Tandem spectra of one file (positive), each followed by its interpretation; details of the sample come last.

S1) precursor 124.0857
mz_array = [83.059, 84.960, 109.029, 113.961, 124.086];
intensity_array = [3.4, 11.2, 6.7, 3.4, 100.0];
Ion formula C6H10N3+; adduct and structure open. This scan alone may not settle the call. RT 578 s.

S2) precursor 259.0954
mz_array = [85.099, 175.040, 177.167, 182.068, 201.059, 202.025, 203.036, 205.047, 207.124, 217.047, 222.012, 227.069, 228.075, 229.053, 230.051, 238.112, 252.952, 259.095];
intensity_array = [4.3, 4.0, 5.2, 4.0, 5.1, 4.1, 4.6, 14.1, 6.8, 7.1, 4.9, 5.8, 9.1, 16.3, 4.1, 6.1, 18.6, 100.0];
Ion formula C15H15O4+; adduct and structure open. This scan alone may not settle the call. RT 584 s.

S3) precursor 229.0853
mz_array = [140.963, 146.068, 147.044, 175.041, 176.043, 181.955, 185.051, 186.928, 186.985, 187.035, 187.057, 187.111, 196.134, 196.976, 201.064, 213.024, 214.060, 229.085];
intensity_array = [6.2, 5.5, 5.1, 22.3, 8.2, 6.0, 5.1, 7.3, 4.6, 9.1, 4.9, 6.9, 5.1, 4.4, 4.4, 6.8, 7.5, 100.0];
Ion formula probably C14H13O3+. RT 589 s.

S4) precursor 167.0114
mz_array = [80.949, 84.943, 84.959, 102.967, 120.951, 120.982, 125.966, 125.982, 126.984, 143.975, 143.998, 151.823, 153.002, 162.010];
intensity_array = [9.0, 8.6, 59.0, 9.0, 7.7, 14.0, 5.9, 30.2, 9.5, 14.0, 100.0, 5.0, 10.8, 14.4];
Likely inorganic or metal-containing ion. RT 589 s.

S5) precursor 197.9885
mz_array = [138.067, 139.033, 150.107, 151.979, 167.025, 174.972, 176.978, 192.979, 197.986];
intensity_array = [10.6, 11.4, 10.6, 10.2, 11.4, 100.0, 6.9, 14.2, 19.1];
Likely inorganic or metal-containing ion. RT 589 s.

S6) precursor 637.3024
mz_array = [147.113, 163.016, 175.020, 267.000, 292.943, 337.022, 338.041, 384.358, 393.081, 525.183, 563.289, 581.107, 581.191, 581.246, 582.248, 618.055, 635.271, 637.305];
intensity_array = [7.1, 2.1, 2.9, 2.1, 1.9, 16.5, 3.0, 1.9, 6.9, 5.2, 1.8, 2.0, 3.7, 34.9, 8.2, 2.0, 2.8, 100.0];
Ion formula probably C23H46N6NaO13+. RT 600 s.
Structure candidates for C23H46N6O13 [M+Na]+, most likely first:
- Neomycin, NCC1OC(OC2C(CO)OC(OC3C(O)C(N)CC(N)C3OC3OC(CN)C(O)C(O)C3N)C2O)C(N)C(O)C1O 0.25
- not listed 0.75

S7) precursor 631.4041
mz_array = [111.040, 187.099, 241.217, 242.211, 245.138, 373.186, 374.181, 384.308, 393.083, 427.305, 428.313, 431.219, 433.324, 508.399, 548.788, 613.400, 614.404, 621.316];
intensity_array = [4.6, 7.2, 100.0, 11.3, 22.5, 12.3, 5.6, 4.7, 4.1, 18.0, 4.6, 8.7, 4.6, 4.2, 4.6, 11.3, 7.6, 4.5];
C33H59O11+; most likely C33H58O11 as [M+H]+. No structure assigned. Another ion of the same compound would help confirm this. RT 601 s.
Fragment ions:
- 613.400 = C33H57O10+ (loss of H2O)
- 427.305 = C24H43O6+
- 373.186 = C18H29O8+
- 245.138 = C12H21O5+
- 241.217 = C15H29O2+

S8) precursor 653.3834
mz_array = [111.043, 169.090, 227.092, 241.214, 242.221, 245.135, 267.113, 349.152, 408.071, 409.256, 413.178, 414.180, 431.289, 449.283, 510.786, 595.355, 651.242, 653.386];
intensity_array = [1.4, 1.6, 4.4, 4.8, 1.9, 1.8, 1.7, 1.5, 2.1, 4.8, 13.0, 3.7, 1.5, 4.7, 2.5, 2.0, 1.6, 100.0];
C33H58NaO11+; most likely C33H58O11 as [M+Na]+. No structure assigned. This scan alone may not settle the call. RT 603 s.
Fragment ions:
- 653.386 = C33H58NaO11+ (precursor)
- 449.283 = C24H42NaO6+
- 349.152 = C15H25O9+
- 245.135 = C10H22NaO5+
- 241.214 = C15H29O2+
- 227.092 = C11H15O5+
- 111.043 = C6H7O2+

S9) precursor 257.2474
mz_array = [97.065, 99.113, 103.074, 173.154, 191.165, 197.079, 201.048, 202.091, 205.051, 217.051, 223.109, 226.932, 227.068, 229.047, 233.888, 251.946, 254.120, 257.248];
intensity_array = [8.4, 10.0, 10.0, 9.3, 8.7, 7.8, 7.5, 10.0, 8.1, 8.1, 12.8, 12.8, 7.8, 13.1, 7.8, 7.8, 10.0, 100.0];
Ion formula probably C16H33O2+. RT 606 s.

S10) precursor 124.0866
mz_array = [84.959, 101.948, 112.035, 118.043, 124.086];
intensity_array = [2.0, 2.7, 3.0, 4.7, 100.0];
Ion formula probably C6H10N3+. This scan alone may not settle the call. RT 608 s.

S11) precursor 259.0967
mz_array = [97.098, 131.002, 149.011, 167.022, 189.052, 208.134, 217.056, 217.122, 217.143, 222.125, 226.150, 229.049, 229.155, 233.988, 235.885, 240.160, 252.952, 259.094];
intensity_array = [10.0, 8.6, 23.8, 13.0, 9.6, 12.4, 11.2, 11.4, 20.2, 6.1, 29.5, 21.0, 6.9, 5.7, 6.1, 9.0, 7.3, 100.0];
Ion formula C15H15O4+; adduct and structure open. This scan alone may not settle the call. Much of the strong signal is not assigned to this ion. RT 616 s.

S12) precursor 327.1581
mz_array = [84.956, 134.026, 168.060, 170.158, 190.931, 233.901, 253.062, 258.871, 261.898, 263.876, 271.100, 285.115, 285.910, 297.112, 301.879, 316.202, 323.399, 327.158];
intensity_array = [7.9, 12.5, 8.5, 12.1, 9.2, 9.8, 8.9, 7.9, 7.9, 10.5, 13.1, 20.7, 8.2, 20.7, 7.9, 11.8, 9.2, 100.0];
Ion formula C20H23O4+; adduct and structure open. This scan alone may not settle the call. RT 618 s.

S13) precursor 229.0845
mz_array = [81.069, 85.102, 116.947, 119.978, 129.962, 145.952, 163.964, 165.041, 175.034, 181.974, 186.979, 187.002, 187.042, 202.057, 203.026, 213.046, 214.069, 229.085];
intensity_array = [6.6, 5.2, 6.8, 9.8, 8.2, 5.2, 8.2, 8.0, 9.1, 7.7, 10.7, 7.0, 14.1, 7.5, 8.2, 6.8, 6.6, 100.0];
Ion formula C14H13O3+; adduct and structure open. This scan alone may not settle the call. RT 621 s.

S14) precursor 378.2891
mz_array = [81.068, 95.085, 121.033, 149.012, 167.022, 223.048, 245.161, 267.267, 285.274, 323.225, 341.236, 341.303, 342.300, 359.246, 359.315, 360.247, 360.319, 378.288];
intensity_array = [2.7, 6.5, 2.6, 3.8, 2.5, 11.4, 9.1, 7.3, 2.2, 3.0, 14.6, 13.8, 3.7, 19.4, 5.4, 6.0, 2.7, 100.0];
Not annotated. RT 625 s.

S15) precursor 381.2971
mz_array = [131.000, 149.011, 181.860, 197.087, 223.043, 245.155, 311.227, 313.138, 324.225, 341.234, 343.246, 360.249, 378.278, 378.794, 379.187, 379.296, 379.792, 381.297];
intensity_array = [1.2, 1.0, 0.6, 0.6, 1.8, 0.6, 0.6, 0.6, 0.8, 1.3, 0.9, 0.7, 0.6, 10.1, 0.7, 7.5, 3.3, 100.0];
Ion formula C21H42NaO4+; adduct and structure open. Another ion of the same compound would help confirm this. RT 626 s.

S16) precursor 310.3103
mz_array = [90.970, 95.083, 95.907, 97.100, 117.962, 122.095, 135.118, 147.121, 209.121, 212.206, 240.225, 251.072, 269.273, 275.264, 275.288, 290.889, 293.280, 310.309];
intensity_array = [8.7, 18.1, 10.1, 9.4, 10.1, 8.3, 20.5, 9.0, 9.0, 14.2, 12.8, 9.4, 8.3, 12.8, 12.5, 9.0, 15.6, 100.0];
Ion formula probably C20H40NO+. RT 628 s.

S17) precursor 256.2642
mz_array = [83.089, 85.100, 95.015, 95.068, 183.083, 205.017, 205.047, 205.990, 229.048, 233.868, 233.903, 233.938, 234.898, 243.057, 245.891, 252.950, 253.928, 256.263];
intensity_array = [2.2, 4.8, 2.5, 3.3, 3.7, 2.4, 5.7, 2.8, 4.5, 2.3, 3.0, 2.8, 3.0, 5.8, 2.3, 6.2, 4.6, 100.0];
Ion formula probably C16H34NO+. This scan alone may not settle the call. RT 629 s.

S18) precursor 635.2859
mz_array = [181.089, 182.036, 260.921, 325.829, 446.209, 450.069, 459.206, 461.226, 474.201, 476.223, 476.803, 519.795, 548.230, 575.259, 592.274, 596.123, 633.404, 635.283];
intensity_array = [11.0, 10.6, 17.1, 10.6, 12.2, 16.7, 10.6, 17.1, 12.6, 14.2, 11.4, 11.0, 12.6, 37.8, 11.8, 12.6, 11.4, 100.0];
Ion formula probably C34H44NaO10+. This scan alone may not settle the call. RT 630 s.

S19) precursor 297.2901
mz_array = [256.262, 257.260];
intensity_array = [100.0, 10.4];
Ion formula probably C18H37N2O+. RT 638 s.
Fragment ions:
- 257.260 = C15H33N2O+ (loss of C3H4)
- 256.262 = C16H34NO+ (loss of C2H3N)

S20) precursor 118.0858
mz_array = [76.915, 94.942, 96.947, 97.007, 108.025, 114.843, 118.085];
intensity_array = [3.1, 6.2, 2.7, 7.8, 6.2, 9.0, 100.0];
Ion formula probably C5H12NO2+. RT 639 s.

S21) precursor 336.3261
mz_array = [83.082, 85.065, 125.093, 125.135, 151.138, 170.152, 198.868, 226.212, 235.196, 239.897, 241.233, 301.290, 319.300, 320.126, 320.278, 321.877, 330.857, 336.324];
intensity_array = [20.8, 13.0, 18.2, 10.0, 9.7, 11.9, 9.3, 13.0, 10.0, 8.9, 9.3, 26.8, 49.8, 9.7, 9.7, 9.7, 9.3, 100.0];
Ion formula probably C22H42NO+. RT 641 s.

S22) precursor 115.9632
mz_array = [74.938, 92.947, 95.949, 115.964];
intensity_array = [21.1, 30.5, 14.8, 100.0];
Likely inorganic or metal-containing ion. This scan alone may not settle the call. RT 644 s.

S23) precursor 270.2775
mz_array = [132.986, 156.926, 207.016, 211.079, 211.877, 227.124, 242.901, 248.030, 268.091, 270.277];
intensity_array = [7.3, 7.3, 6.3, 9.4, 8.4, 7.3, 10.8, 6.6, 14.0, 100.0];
Ion formula probably C17H36NO+. This scan alone may not settle the call. RT 648 s.

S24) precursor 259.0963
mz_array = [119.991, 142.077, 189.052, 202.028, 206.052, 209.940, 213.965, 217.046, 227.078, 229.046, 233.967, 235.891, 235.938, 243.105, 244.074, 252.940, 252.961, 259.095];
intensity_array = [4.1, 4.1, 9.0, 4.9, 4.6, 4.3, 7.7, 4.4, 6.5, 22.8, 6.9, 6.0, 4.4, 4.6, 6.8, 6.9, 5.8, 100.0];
Ion formula probably C15H15O4+. RT 649 s.

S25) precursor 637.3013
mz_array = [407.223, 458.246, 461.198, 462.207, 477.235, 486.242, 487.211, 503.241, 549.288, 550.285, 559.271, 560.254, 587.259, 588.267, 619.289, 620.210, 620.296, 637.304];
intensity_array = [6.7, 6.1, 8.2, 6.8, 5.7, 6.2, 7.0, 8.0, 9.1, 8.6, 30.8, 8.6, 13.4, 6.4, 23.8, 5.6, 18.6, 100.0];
Ion formula probably C37H41N4O6+. This scan alone may not settle the call. RT 657 s.
Structure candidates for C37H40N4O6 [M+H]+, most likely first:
- C=CC12C=C(C)C(O)(C=C3N=C(C=C4N=C(C=c5cc(C)c([nH]5)=C1)C(C)=C4C(=CCC=O)CC(=O)OC)C(CCC(=O)OC)=C3C)N2 0.07
- C=CC12C=C(C=CCC=O)C(O)(C=C3N=C(C=C4N=C(C=c5cc(C)c([nH]5)=C1)C(C)=C4CCC(=O)OC)C(CCC(=O)OC)=C3C)N2 0.05
- not listed 0.88
Fragment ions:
- 637.304 = C37H41N4O6+ (precursor)
- 619.289 = C37H39N4O5+ (loss of H2O)
- 587.259 = C36H35N4O4+ (loss of CH6O2)
- 560.254 = C35H34N3O4+ (loss of C2H7NO2)
- 559.271 = C35H35N4O3+ (loss of C2H6O3)
- 549.288 = C34H37N4O3+ (loss of C3H4O3)
- 462.207 = C31H28NO3+

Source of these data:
Source: Citrus sinensis
MS platform: maXis 4G
Preparation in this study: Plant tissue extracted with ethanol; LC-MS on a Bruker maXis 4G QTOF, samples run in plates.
Sample: health: Sick; hlb disease rating: 4; genotype: rootstock: 897 (Cleo x Flying Dragon Trifoliate); material: Leaf; strain: Ruby Red
Study: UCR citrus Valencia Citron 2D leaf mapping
